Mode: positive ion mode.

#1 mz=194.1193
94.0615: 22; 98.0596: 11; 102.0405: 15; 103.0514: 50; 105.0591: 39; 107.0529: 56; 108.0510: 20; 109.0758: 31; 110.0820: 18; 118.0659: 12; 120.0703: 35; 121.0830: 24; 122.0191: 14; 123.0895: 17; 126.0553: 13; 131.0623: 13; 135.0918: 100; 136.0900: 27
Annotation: Precursor loses C5H8 to 126.0553. RT 337 s.

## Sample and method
Organism or sample type: Microbacteriaceae
MS platform: micrOTOF-Q II
Study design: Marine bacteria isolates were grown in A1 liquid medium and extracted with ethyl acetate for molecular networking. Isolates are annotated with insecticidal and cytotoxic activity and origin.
Extract: ethyl acetate
Setting: marine, Antarctica
Material: bacterial culture extract
Method: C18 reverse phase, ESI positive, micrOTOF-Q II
Medium: A1 liquid medium
Insecticidal activity class: C
Data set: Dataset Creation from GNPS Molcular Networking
Keywords: Marine, Bacteria
